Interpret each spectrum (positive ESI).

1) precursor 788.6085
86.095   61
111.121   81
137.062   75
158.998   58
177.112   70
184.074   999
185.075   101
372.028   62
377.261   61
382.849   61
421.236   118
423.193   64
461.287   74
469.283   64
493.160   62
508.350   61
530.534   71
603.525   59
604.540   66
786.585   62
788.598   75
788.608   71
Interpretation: Tentative composition C44H85NO8P+. What was isolated is the M+2 isotope of that ion. Confidence 0.54. Observed at 7.1 min.

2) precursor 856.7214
89.995   117
184.073   999
185.075   131
280.305   133
284.002   133
290.170   121
292.297   454
293.294   109
294.292   121
305.976   121
310.306   139
522.612   107
658.649   211 C44H84NO2+
659.643   130 C41H88O3P+
670.596   107
676.662   352 C44H86NO3+
677.659   278 C48H85O+
678.663   168
794.598   128
838.713   118
853.681   240
854.682   144
Interpretation: A weak lead: PC O-42:2, C50H98NO7P, [M+H]+. This scan alone may not settle the call. Confidence 0.69. Observed at 10.5 min.

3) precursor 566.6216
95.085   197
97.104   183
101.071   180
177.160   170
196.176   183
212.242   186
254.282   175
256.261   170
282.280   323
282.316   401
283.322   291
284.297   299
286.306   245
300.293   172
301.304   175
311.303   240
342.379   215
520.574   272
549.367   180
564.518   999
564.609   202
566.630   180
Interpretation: Tentative composition C38H80NO+. This scan alone may not settle the call. Some main peaks are unassigned, so the spectrum may be mixed. Observed at 12.8 min.

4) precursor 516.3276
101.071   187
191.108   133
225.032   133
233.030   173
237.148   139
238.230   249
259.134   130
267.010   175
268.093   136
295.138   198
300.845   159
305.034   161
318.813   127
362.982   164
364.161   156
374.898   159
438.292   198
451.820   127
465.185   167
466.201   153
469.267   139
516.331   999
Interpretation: Tentative composition C28H47NNaO6+. This ion alone may not settle the call. Observed at 5.6 min.

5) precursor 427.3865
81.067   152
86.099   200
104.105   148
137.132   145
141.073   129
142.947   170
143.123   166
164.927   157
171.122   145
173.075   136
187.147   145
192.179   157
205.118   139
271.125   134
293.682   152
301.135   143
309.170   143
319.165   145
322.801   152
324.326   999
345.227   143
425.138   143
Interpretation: Tentative composition C25H51N2O3+. This scan alone may not settle the call. Some main peaks are unassigned, so the spectrum may be mixed. Observed at 7.3 min.

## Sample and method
Species named by the depositors: Pseudomonas aeruginosa group
MS platform: maXis
Study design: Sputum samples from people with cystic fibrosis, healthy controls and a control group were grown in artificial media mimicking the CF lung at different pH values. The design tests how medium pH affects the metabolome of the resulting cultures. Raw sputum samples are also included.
Sample metadata: setting: pH 8; material: sputum culture in artificial CF medium; health: cystic fibrosis
Data set: WinCF pH Experiments
MassIVE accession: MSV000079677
